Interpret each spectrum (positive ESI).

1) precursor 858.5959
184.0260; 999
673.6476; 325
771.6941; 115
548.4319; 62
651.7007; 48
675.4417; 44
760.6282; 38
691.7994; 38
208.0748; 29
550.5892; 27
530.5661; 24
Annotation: Tentative composition C50H85NO8P+. A better scan would help confirm this. Some main peaks are unassigned, so the spectrum may be mixed. Observed at 3126 s.

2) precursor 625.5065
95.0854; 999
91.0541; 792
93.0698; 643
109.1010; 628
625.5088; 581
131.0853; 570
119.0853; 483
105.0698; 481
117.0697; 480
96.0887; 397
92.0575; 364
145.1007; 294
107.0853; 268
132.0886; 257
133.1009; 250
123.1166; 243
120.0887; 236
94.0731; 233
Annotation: Small ions: 145.1007 C11H13+, 133.1009 C10H13+, 131.0853 C10H11+, 123.1166 C9H15+, 119.0853 C9H11+, 117.0697 C9H9+, 109.1010 C8H13+, 107.0853 C8H11+, 105.0698 C8H9+, 95.0854 C7H11+, 93.0698 C7H9+, 91.0541 C7H7+. Often a marker: 91.0541 (benzyl or tropylium); isomers are possible. Observed at 3129 s.

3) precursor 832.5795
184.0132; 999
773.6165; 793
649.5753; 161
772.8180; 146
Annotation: Tentative composition C46H84NNaO8P+. A better scan would help confirm this. Estimated probability 0.70. Observed at 3133 s.
Assigned peaks: 184.0132 C5H8NNaO3P+

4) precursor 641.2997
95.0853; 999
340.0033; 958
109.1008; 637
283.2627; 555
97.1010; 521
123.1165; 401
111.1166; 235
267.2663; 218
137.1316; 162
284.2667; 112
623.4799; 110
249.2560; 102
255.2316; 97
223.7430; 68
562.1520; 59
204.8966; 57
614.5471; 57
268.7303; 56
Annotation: Small ions: 137.1316 C10H17+, 123.1165 C9H15+, 111.1166 C8H15+, 109.1008 C8H13+, 97.1010 C7H13+, 95.0853 C7H11+. Observed at 3135 s.

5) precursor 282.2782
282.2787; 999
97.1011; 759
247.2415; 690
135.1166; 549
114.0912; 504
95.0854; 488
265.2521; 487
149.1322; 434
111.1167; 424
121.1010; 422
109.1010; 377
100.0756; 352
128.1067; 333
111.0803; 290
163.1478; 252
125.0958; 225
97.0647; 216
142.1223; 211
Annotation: Tentatively the lipid FA 18:1 amide (C18H35NO, [M+H]+). Estimated probability 0.53. Observed at 3144 s.
Assigned peaks: 95.0854 C7H11+; 97.0647 C6H9O+; 97.1011 C7H13+; 100.0756 C5H10NO+; 109.1010 C8H13+; 111.0803 C7H11O+; 111.1167 C8H15+; 114.0912 C6H12NO+; 121.1010 C9H13+; 125.0958 C8H13O+; 128.1067 C7H14NO+; 135.1166 C10H15+; 142.1223 C8H16NO+; 149.1322 C11H17+; 247.2415 C18H31+ (H2O + NH3 lost); 265.2521 C18H33O+ (NH3 lost); 282.2787 precursor

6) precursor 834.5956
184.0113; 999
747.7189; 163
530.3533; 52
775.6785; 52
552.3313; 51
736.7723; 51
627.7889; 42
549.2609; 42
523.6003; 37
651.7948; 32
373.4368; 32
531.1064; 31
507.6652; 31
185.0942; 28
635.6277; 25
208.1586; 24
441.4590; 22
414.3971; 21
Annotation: Tentative composition C48H85NO8P+. A better scan would help confirm this. Some main peaks are unassigned, so the spectrum may be mixed. Observed at 3149 s.

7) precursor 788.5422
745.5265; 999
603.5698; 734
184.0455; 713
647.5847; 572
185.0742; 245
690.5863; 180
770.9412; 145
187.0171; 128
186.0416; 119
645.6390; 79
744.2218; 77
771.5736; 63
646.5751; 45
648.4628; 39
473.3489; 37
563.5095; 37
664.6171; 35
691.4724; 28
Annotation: Tentatively the lipid PS 36:2 (C42H78NO10P, [M+H]+). A better scan would help confirm this. Estimated probability 0.68. Observed at 3150 s.
Assigned peaks: 184.0455 C4H10NO7+; 603.5698 C40H75O3+; 646.5751 C41H76NO4+; 647.5847 C41H77NO4+•; 745.5265 C40H76NO9P+•

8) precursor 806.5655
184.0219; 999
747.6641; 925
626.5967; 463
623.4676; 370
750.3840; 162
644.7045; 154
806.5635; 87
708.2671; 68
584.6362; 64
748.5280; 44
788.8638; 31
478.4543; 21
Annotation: Tentative composition C46H81NO8P+. Observed at 3153 s.

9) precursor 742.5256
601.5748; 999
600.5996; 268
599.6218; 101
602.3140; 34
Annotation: Tentative composition C41H75NO8P+. The selected precursor is its M+2 isotope peak. Observed at 3165 s.

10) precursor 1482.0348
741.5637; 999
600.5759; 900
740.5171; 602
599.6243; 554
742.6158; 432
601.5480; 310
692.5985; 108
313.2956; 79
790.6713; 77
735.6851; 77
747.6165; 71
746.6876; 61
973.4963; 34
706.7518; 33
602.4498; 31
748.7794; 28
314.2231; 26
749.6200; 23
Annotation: Tentative composition C83H151O17P2+. A better scan would help confirm this. Some main peaks are unassigned, so the spectrum may be mixed. Observed at 3169 s.

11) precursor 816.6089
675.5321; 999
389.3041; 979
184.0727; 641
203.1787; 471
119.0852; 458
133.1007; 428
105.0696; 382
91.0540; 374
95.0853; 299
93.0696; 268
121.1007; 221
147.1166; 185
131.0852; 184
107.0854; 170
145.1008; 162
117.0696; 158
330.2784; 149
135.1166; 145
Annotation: Small ions: 147.1166 C11H15+, 145.1008 C11H13+, 135.1166 C10H15+, 133.1007 C10H13+, 131.0852 C10H11+, 121.1007 C9H13+, 119.0852 C9H11+, 117.0696 C9H9+, 107.0854 C8H11+, 105.0696 C8H9+, 95.0853 C7H11+, 93.0696 C7H9+, 91.0540 C7H7+. Often a marker: 91.0540 (benzyl or tropylium); isomers are possible. Observed at 3170 s.

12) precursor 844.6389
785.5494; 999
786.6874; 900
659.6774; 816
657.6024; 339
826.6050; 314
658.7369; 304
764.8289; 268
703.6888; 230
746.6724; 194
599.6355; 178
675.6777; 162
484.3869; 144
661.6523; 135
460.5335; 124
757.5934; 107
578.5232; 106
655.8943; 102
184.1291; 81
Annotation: Tentative composition C47H91NO9P+. A better scan would help confirm this. Observed at 3186 s.

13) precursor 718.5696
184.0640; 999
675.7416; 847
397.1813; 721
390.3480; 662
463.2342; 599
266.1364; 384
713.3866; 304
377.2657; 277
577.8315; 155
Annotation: Tentative composition C40H81NO7P+. A better scan would help confirm this. Observed at 3188 s.

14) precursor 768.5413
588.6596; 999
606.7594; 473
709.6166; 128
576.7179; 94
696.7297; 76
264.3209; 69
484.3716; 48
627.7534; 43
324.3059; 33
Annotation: Tentative composition C43H77NO8P+. The selected precursor is its M+2 isotope peak. Observed at 3189 s.

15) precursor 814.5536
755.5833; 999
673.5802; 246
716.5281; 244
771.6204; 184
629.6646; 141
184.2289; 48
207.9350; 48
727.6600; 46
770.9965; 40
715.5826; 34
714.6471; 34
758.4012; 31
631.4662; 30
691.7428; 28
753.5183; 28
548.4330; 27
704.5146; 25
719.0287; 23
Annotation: Tentative composition C42H82NNaO10P+. Observed at 3191 s.

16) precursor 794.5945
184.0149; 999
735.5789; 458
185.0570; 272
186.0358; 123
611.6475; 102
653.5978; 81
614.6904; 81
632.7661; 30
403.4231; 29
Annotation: Tentatively the lipid PC 38:4 (C46H84NO8P, [M+H-H2O]+). The selected precursor is its M+2 isotope peak. Estimated probability 0.50. Observed at 3200 s.

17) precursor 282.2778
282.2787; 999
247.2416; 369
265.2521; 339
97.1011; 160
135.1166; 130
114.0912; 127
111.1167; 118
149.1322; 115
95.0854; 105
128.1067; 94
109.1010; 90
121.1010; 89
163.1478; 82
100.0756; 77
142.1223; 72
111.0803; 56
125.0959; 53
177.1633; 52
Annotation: Tentatively the lipid FA 18:1 amide (C18H35NO, [M+H]+). Estimated probability 0.53. Observed at 3206 s.
Assigned peaks: 95.0854 C7H11+; 97.1011 C7H13+; 100.0756 C5H10NO+; 109.1010 C8H13+; 111.0803 C7H11O+; 111.1167 C8H15+; 114.0912 C6H12NO+; 121.1010 C9H13+; 125.0959 C8H13O+; 128.1067 C7H14NO+; 135.1166 C10H15+; 142.1223 C8H16NO+; 149.1322 C11H17+; 247.2416 C18H31+ (H2O + NH3 lost); 265.2521 C18H33O+ (NH3 lost); 282.2787 precursor

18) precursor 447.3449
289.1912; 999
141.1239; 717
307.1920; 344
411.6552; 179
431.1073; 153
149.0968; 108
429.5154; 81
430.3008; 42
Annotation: Tentative composition C28H47O4+. A better scan would help confirm this. Some main peaks are unassigned, so the spectrum may be mixed. Observed at 3207 s.

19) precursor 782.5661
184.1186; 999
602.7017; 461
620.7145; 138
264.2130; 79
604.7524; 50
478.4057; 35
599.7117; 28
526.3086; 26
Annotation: Tentative composition C44H81NO8P+. Some main peaks are unassigned, so the spectrum may be mixed. Observed at 3220 s.

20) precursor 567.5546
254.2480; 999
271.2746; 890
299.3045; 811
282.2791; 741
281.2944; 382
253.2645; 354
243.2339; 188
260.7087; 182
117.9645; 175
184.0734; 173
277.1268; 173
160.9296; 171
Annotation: Formula candidates: C34H71N4O2+ 0.39. Observed at 3221 s.

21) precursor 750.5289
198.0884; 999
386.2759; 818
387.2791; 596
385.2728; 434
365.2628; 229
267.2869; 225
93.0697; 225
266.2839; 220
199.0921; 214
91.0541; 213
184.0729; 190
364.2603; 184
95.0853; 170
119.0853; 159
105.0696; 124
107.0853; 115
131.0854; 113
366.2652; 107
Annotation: Small ions: 131.0854 C10H11+, 119.0853 C9H11+, 107.0853 C8H11+, 105.0696 C8H9+, 95.0853 C7H11+, 93.0697 C7H9+, 91.0541 C7H7+. Often a marker: 91.0541 (benzyl or tropylium); isomers are possible. Observed at 3242 s.

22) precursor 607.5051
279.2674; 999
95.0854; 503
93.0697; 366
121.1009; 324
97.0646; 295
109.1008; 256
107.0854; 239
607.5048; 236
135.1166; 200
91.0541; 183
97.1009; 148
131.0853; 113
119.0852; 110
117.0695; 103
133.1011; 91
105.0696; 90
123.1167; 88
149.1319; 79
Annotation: Tentative composition C41H67O3+. Observed at 3247 s.
Assigned peaks: 91.0541 C7H7+; 93.0697 C7H9+; 95.0854 C7H11+; 97.0646 C6H9O+; 97.1009 C7H13+; 105.0696 C8H9+; 107.0854 C8H11+; 109.1008 C8H13+; 117.0695 C9H9+; 119.0852 C9H11+; 121.1009 C9H13+; 123.1167 C9H15+; 131.0853 C10H11+; 133.1011 C10H13+; 135.1166 C10H15+; 149.1319 C11H17+; 279.2674 C19H35O+; 607.5048 precursor

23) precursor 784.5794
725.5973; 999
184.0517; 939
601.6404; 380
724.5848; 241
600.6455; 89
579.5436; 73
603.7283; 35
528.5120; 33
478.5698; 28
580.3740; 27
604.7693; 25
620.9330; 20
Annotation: Tentative composition C44H83NO8P+. A better scan would help confirm this. Observed at 3254 s.

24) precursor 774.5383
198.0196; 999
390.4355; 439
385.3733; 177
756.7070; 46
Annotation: Tentative composition C45H77NO7P+. A better scan would help confirm this. Observed at 3260 s.

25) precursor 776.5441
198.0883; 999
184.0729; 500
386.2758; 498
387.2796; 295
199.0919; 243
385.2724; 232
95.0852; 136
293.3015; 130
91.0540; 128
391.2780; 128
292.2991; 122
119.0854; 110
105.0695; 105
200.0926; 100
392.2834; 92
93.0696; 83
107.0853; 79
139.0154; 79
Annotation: Tentative composition C45H77NO7P+. The selected precursor is its M+2 isotope peak. Estimated probability 0.55. Observed at 3266 s.

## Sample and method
Source: Mus musculus
Acquired on: LTQ Orbitrap Velos
Method: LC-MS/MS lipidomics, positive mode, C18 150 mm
Material: brain cortex
Time: 6 days
Extract: MPLEx chloroform/methanol, lipid phase
Treatment: mock (PBS)
Strain: C57BL/6J
Data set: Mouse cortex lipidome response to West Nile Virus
Tags: omics, lipidomics, WNV
Accession: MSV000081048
